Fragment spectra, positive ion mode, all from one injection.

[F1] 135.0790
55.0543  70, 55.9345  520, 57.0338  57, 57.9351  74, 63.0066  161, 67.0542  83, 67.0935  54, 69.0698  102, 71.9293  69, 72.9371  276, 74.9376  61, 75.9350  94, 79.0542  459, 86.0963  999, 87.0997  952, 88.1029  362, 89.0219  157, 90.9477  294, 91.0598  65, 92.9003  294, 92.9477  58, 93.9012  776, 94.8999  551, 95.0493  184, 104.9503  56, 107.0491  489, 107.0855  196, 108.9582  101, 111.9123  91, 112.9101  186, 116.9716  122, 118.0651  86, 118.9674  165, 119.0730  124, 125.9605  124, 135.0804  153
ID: Fragments with one fitting formula: 107.0855 C8H11+, 107.0491 C7H7O+, 95.0493 C6H7O+, 86.0963 C5H12N+, 79.0542 C6H7+, 69.0698 C5H9+, 67.0542 C5H7+, 57.0338 C3H5O+, 55.0543 C4H7+. RT 63 s.

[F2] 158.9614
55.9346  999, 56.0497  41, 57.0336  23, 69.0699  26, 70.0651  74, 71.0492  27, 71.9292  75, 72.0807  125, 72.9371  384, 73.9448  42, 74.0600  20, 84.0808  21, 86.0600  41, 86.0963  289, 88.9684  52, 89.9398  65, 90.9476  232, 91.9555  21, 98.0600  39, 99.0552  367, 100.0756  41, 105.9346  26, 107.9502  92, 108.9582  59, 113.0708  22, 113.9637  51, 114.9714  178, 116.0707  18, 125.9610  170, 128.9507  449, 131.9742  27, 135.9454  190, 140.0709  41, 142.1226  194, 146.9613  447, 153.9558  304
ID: Likely inorganic or metal-containing ion. RT 65 s.

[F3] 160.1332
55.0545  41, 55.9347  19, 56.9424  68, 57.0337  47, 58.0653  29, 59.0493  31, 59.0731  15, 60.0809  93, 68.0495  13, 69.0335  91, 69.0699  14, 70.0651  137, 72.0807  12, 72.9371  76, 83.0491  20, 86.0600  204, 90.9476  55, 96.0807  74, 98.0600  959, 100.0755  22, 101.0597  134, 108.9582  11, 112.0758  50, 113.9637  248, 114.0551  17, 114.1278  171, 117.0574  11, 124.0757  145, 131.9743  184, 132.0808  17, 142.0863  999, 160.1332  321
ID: Composition C8H18NO2+; not identified further. Likely class: Carboxylic acids and derivatives. RT 66 s.
Fragment ions: 55.0545: C4H7+ (C4H11NO2 lost) | 57.0337: C3H5O+ (C5H13NO lost) | 60.0809: C3H10N+ (C5H8O2 lost) | 69.0335: C4H5O+ (C4H13NO lost) | 70.0651: C4H8N+ (C4H10O2 lost) | 86.0600: C4H8NO+ (C4H10O lost) | 96.0807: C6H10N+ (C2H8O2 lost) | 98.0600: C5H8NO+ (C3H10O lost) | 101.0597: C5H9O2+ (C3H9N lost) | 112.0758: C6H10NO+ (C2H8O lost) | 114.1278: C7H16N+ (CH2O2 lost) | 160.1332: C8H18NO2+ (precursor)

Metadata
Sample origin: Mus musculus
MS platform: Q Exactive
Preparation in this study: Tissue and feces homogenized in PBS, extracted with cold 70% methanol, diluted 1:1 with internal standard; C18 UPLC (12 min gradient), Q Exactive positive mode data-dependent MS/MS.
Extract: 70% methanol
Genotype: wild type
Material: feces
Title: BAAT knockout mouse metabolome
